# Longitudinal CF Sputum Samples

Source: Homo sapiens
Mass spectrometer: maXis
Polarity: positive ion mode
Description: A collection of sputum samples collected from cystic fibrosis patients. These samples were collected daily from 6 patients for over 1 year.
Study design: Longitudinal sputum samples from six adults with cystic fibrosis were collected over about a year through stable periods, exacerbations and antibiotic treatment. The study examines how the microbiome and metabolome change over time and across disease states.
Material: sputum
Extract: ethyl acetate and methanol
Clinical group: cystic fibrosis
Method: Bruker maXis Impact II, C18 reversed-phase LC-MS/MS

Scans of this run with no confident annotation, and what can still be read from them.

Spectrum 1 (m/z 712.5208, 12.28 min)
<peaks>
107.088 | 0.077 "C8H11+"
146.982 | 0.100
150.065 | 0.070
184.074 | 1.000
209.073 | 0.096
277.176 | 0.075
280.266 | 0.099 "C18H34NO+"
297.141 | 0.112
337.270 | 0.133
339.283 | 0.134
361.271 | 0.121
475.331 | 0.074
654.437 | 0.118
677.205 | 0.078
</peaks>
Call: Best ion formula, uncertain: C40H75NO7P+. A better scan would help confirm this.

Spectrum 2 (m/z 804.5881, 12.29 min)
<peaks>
86.100 | 0.064
146.983 | 0.346
184.073 | 1.000
601.507 | 0.073
603.532 | 0.137
623.497 | 0.270
624.503 | 0.096
625.512 | 0.430
626.513 | 0.086
743.491 | 0.056
747.497 | 0.253
748.488 | 0.096
749.508 | 0.343
761.548 | 0.080 "C45H78O7P+"
</peaks>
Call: Best ion formula, uncertain: C47H83NO7P+.

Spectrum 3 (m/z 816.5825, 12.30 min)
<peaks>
86.107 | 0.054
146.985 | 0.147 "C4H4O4P+"
184.074 | 1.000
185.077 | 0.103
186.079 | 0.052
611.547 | 0.057
612.540 | 0.067
633.521 | 0.265
634.524 | 0.164
756.505 | 0.051
757.513 | 0.854 "C43H75NaO7P+"
758.518 | 0.205
759.522 | 0.161
816.589 | 0.490
</peaks>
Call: Best ion formula, uncertain: C46H84NNaO7P+. Class: Glycerophospholipids.

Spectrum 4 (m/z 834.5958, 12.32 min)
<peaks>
146.983 | 0.283
164.995 | 0.089 "C4H6O5P+"
184.074 | 1.000
361.271 | 0.062
362.277 | 0.066
649.519 | 0.217
650.524 | 0.114
651.533 | 0.104
773.500 | 0.162
774.512 | 0.086
775.520 | 0.130
776.534 | 0.073 "C44H75NO8P+"
832.579 | 0.257
834.595 | 0.447
</peaks>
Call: Probably PC 40:6, C48H84NO8P, as [M+H]+.

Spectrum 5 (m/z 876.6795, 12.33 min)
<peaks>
147.118 | 0.069 "C11H15+"
184.076 | 1.000
306.296 | 0.092
362.168 | 0.068
455.270 | 0.070 "C28H40O3P+"
562.121 | 0.068
625.505 | 0.114
806.548 | 0.077
808.571 | 0.108
809.619 | 0.115 "C51H86O5P+"
810.603 | 0.090
816.589 | 0.102
861.632 | 0.079
876.676 | 0.313
</peaks>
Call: A weak lead: PC O-44:6, C52H94NO7P, [M+H]+.

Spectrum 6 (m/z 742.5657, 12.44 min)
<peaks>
146.985 | 0.034
164.009 | 0.024
184.074 | 1.000
537.521 | 0.038
538.533 | 0.027
559.501 | 0.014
599.490 | 0.021
603.528 | 0.025
605.544 | 0.016
683.492 | 0.105
684.495 | 0.081 "C38H71NO7P+"
739.547 | 0.019
740.540 | 0.019
742.569 | 0.105
</peaks>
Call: C42H81NO7P+; most likely C42H80NO7P as [M+H]+. No structure assigned. A better scan would help confirm this.

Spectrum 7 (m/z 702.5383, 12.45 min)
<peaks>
87.097 | 0.079
123.121 | 0.108
184.076 | 1.000
239.237 | 0.067 "C16H31O+"
294.169 | 0.068
313.269 | 0.139
337.267 | 0.082
339.291 | 0.286 "C21H39O3+"
339.387 | 0.079
340.296 | 0.099
364.267 | 0.096
411.148 | 0.072
559.492 | 0.107
563.549 | 0.102
</peaks>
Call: Best ion formula, uncertain: C39H77NO7P+.

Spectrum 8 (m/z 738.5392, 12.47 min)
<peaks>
125.005 | 0.040
146.984 | 0.127 "C4H4O4P+"
164.012 | 0.052 "C4H7NO4P+"
184.074 | 1.000
185.075 | 0.069
186.078 | 0.044
193.084 | 0.050
537.508 | 0.117 "C38H65O+"
555.471 | 0.108
599.506 | 0.054 "C39H67O4+"
670.609 | 0.046
679.464 | 0.116
683.501 | 0.197 "C39H72O7P+"
735.564 | 0.050
</peaks>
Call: A weak lead: PC O-34:5, C42H76NO7P, [M+H]+.

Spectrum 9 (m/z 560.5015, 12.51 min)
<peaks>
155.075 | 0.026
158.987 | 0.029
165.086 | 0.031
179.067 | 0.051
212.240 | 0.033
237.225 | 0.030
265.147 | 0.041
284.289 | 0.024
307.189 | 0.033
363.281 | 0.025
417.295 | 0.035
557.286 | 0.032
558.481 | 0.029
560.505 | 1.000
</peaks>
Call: The ion is C34H67NNaO3+. This ion alone may not settle the call.

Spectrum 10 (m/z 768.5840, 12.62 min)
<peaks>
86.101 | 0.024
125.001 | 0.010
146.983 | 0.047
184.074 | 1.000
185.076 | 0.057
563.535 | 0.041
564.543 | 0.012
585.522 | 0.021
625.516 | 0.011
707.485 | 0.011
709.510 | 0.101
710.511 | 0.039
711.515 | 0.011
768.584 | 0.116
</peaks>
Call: The ion is C44H83NO7P+. Class: Glycerophospholipids.

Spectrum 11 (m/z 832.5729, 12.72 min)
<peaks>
184.073 | 1.000
185.078 | 0.150
353.150 | 0.061
620.477 | 0.063
629.549 | 0.068
649.513 | 0.223
651.531 | 0.099
773.498 | 0.084
775.537 | 0.176 "C45H76O8P+"
777.529 | 0.061
809.554 | 0.065
818.588 | 0.078
830.592 | 0.098
832.579 | 0.261 "C48H83NO8P+ (precursor)"
</peaks>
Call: C48H83NO8P+; most likely C48H82NO8P as [M+H]+. No structure assigned. Class: Glycerophospholipids. A better scan would help confirm this.

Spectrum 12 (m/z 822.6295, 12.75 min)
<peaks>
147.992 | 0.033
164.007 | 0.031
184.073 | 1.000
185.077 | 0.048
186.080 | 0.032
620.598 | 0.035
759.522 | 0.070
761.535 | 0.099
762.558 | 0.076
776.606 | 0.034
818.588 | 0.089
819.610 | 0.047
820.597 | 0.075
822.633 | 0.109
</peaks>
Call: Probably PC O-40:5, C48H88NO7P, as [M+H]+. A better scan would help confirm this.

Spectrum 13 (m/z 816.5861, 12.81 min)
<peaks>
86.099 | 0.058
146.985 | 0.332 "C4H4O4P+"
164.018 | 0.050
184.073 | 0.879
185.081 | 0.096
611.540 | 0.116
633.523 | 0.322
634.535 | 0.107
635.527 | 0.108
757.515 | 1.000 "C43H75NaO7P+"
758.518 | 0.567 "C42H74NNaO7P+"
759.525 | 0.151
760.530 | 0.064
816.584 | 0.670 "C46H84NNaO7P+ (precursor)"
</peaks>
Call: Best ion formula, uncertain: C46H84NNaO7P+. Class: Glycerophospholipids.

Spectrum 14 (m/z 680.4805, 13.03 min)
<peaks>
439.203 | 0.140 "C26H32O4P+"
440.210 | 0.025
495.266 | 0.989 "C30H40O4P+"
496.270 | 0.252
497.273 | 0.061
551.329 | 1.000 "C34H48O4P+"
552.333 | 0.342
553.330 | 0.058
607.391 | 0.861 "C38H56O4P+"
608.394 | 0.386
609.392 | 0.088
663.454 | 0.450 "C42H64O4P+"
664.458 | 0.248 "C41H63NO4P+"
665.464 | 0.057
</peaks>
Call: Best ion formula, uncertain: C42H67NO4P+. Class: Organic phosphoric acids and derivatives.

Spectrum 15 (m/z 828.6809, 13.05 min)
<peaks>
124.097 | 0.060
143.022 | 0.054
146.987 | 0.097
165.117 | 0.204
166.100 | 0.261
184.074 | 1.000
185.076 | 0.114
485.992 | 0.054
649.520 | 0.097 "C36H74O7P+"
650.519 | 0.070 "C35H73NO7P+"
683.530 | 0.060
773.503 | 0.078
785.549 | 0.102
826.590 | 0.140
</peaks>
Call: A weak lead: PC O-40:2, C48H94NO7P, [M+H]+.

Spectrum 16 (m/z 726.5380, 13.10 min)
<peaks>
120.967 | 0.135 "C2H2O4P+"
121.107 | 0.136
135.117 | 0.166 "C10H15+"
164.009 | 0.189
184.073 | 0.437
337.273 | 0.849 "C21H37O3+"
338.274 | 0.140
339.290 | 1.000 "C21H39O3+"
361.273 | 0.245 "C23H37O3+"
583.504 | 0.151
585.521 | 0.428
685.432 | 0.816
686.441 | 0.489
724.521 | 0.185
</peaks>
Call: Best ion formula, uncertain: C41H77NO7P+. Class: Glycerophospholipids.

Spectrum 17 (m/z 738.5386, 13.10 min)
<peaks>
109.106 | 0.036
146.983 | 0.066 "C4H4O4P+"
184.074 | 1.000
185.079 | 0.032
239.240 | 0.031
361.274 | 0.036
537.517 | 0.103
556.501 | 0.043
559.462 | 0.037
577.512 | 0.042
599.500 | 0.039
683.498 | 0.097 "C39H72O7P+"
735.574 | 0.035
738.547 | 0.034 "C42H77NO7P+ (precursor)"
</peaks>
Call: Probably PC O-34:5, C42H76NO7P, as [M+H]+.

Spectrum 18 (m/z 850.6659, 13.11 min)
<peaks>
130.091 | 0.047
135.116 | 0.054 "C10H15+"
146.980 | 0.072
184.075 | 1.000
185.079 | 0.054
723.487 | 0.049
780.549 | 0.047
782.564 | 0.044
783.572 | 0.050
791.599 | 0.098 "C47H84O7P+"
792.606 | 0.048
793.589 | 0.051
848.643 | 0.074
850.677 | 0.227 "C50H93NO7P+ (precursor)"
</peaks>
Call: Probably PC O-42:5, C50H92NO7P, as [M+H]+.

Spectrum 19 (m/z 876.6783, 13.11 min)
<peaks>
143.072 | 0.086 "C7H11O3+"
146.986 | 0.097 "C4H4O4P+"
184.074 | 1.000
217.103 | 0.111 "C17H13+"
303.267 | 0.081 "C21H35O+"
731.295 | 0.092
808.592 | 0.404
809.583 | 0.109
815.589 | 0.090
817.607 | 0.317 "C49H86O7P+"
872.643 | 0.087
873.551 | 0.088
874.693 | 0.182
876.672 | 0.418
</peaks>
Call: A weak lead: PC O-44:6, C52H94NO7P, [M+H]+. A better scan would help confirm this.

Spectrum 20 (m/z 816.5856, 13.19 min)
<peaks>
146.985 | 0.046 "C4H4O4P+"
184.074 | 1.000
185.077 | 0.089
207.999 | 0.102 "C3H8NNaO6P+"
611.545 | 0.027
629.553 | 0.048
630.550 | 0.054
631.559 | 0.029
633.518 | 0.061
634.520 | 0.028
757.514 | 0.216 "C43H75NaO7P+"
758.518 | 0.087
759.526 | 0.053 "C43H77NaO7P+"
816.583 | 0.159 "C46H84NNaO7P+ (precursor)"
</peaks>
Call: Best ion formula, uncertain: C46H84NNaO7P+. Class: Glycerophospholipids.

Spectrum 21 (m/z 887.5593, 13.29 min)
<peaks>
184.074 | 0.283
185.082 | 0.121 "C9H13O4+"
283.020 | 0.793
340.290 | 0.122
341.307 | 0.245 "C21H41O3+"
606.547 | 0.185
607.541 | 0.093
625.526 | 0.221
627.532 | 1.000
628.530 | 0.378
629.536 | 0.363
630.556 | 0.121
884.729 | 0.115
887.562 | 0.217 "C45H85NaO13P+ (precursor)"
</peaks>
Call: Best ion formula, uncertain: C45H85NaO13P+.

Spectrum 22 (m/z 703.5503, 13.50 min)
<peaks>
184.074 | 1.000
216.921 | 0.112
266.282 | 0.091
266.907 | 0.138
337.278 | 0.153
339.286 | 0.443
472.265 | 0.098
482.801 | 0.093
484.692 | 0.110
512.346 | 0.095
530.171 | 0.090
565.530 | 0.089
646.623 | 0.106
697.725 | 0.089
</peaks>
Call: Best ion formula, uncertain: C39H77NO7P+. The selected precursor is its M+1 isotope peak.
